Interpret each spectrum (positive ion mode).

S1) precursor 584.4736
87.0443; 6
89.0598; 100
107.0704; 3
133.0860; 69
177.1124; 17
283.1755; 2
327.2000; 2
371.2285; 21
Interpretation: [M+NH4]+ of C30H62O9; a weak lead is CCCCCCCCCCCCCCOCCOCCOCCOCCOCCOCCOCCOCCO or something close to it. Confidence 0.60. Observed at 7.6 min.
Chance of each structure for C30H62O9 [M+NH4]+: CCCCCCCCCCCCCCOCCOCCOCCOCCOCCOCCOCCOCCO 60%; not listed 40%
Peaks: 87.0443 C4H7O2+; 89.0598 C4H9O2+; 133.0860 C6H13O3+; 177.1124 C8H17O4+; 371.2285 C16H35O9+

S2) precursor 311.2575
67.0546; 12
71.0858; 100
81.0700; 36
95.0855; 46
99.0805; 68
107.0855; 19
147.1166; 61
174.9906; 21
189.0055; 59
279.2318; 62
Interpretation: A weak lead: FA 18:2;O methyl ester, C19H34O3, [M+H]+. Confidence 0.66. Observed at 7.7 min.
Peaks: 67.0546 C5H7+; 71.0858 C5H11+; 81.0700 C6H9+; 95.0855 C7H11+; 99.0805 C6H11O+; 107.0855 C8H11+; 147.1166 C11H15+; 279.2318 C18H31O2+ loss of CH4O

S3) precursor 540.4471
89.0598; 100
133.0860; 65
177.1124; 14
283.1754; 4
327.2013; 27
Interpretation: [M+NH4]+ of C28H58O8; a weak lead is CCCCCCCCCCCCCCOCCOCCOCCOCCOCCOCCOCCO or something close to it. Likely class: Organooxygen compounds. Confidence 0.61. Observed at 7.7 min.
Chance of each structure for C28H58O8 [M+NH4]+: CCCCCCCCCCCCCCOCCOCCOCCOCCOCCOCCOCCO 61%; not listed 39%
Peaks: 327.2013 C14H31O8+

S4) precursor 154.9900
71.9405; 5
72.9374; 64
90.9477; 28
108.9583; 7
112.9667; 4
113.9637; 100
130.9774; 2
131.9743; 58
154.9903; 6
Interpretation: Reads as inorganic or metal-containing ion. Confidence 0.80. Observed at 7.7 min.

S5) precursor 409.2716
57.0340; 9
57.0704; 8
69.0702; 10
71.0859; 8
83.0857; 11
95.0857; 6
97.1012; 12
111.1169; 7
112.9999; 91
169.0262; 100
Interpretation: C20H42O6P+; most likely C20H41O6P as [M+H]+. No structure assigned. Confidence 0.90. Observed at 7.7 min.
Chance of each structure for C20H41O6P [M+H]+: CCCCCCCCCCCCCCCC1OCC(COP(=O)(O)OC)O1 (in silico) 19%; not listed 81%
Peaks: 57.0340 C3H5O+; 57.0704 C4H9+; 69.0702 C5H9+; 71.0859 C5H11+; 83.0857 C6H11+; 95.0857 C7H11+; 97.1012 C7H13+; 111.1169 C8H15+; 112.9999 CH6O4P+; 169.0262 C4H10O5P+

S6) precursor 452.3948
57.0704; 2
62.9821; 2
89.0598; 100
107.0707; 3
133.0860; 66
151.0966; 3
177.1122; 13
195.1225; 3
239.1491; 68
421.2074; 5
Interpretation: Likely CCCCCCCCCCCCCCOCCOCCOCCOCCOCCO or a close isomer (C24H50O6, [M+NH4]+). Likely class: Organooxygen compounds. Confidence 0.75. Observed at 7.7 min.
Chance of each structure for C24H50O6 [M+NH4]+: CCCCCCCCCCCCCCOCCOCCOCCOCCOCCO 75%; not listed 25%
Peaks: 239.1491 C10H23O6+

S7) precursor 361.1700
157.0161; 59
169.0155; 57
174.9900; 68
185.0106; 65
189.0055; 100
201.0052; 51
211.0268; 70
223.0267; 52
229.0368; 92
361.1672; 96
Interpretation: Probably not a sample metabolite as such: nickel adduct ion, NiC17H35O2S+. Confidence 0.69. Observed at 7.7 min.

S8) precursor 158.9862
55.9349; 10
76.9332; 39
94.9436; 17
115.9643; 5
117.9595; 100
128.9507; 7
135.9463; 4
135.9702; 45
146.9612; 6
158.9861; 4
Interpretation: Reads as inorganic or metal-containing ion. Confidence 0.80. Observed at 7.7 min.

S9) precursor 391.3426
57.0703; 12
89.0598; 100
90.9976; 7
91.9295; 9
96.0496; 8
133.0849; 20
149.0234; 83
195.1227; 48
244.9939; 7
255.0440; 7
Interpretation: [M+H]+ of C22H46O5; a weak lead is 2-[2-[2-(2-tetradecoxyethoxy)ethoxy]ethoxy]ethanol, CCCCCCCCCCCCCCOCCOCCOCCOCCO or something close to it. Likely class: Organooxygen compounds. Confidence 0.68. Observed at 7.8 min.
Chance of each structure for C22H46O5 [M+H]+: 2-[2-[2-(2-tetradecoxyethoxy)ethoxy]ethoxy]ethanol, CCCCCCCCCCCCCCOCCOCCOCCOCCO 68%; not listed 32%
Peaks: 57.0703 C4H9+; 195.1227 C8H19O5+

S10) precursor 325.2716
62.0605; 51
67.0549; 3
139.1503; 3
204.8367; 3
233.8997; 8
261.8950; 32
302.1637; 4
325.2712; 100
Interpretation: Low-mass fragments fit 67.0549 C5H7+, 62.0605 C2H8NO+. Observed at 7.8 min.

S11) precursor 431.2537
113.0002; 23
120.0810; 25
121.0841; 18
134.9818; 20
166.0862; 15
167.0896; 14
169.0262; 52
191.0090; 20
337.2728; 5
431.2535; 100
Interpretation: Low-mass fragments fit 120.0810 C8H10N+. Observed at 7.8 min.

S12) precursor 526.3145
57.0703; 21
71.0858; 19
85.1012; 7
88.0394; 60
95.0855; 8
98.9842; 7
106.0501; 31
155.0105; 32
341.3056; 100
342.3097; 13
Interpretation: A weak lead: LPS 18:0, C24H48NO9P, [M+H]+. Confidence 0.68. Observed at 7.8 min.
Peaks: 57.0703 C4H9+; 71.0858 C5H11+; 85.1012 C6H13+; 88.0394 C3H6NO2+; 95.0855 C7H11+; 98.9842 H4O4P+; 106.0501 C3H8NO3+; 155.0105 C3H8O5P+; 341.3056 C21H41O3+

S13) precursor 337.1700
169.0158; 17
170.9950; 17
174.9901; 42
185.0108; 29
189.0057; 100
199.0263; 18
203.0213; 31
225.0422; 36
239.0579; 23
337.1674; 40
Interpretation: Probably not a sample metabolite as such: nickel adduct ion, NiC15H35O2S+. Confidence 0.66. Observed at 7.8 min.

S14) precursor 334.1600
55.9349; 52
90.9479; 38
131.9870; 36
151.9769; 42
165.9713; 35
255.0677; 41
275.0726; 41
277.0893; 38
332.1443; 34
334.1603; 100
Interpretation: Probably not a sample metabolite as such: iron adduct ion, FeC15H33NOCl+. Confidence 0.90. Observed at 7.8 min.

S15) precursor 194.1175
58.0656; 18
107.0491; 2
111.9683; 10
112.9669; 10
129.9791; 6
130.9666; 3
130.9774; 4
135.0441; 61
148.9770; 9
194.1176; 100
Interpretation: C11H16NO2+; most likely C11H16NO2 as [M]+. No structure assigned. Confidence 0.74. Observed at 7.9 min.
Chance of each structure for C11H16NO2 [M]+: (4-carboxyphenyl)methyl-trimethylazanium, C[N+](C)(C)Cc1ccc(C(=O)O)cc1 51%; not listed 49%
Peaks: 58.0656 C3H8N+; 135.0441 C8H7O2+ loss of C3H9N; 194.1176 C11H16NO2+ (precursor)

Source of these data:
Organism or sample type: Mus musculus
MS platform: Q Exactive
Study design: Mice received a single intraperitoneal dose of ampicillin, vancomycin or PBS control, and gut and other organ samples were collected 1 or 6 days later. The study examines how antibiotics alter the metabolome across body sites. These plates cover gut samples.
Material: jejunum
Method: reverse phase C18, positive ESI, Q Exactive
Extract: methanol-water (1:1)
Project: ABX 3D Mouse Plates 1-16
Repository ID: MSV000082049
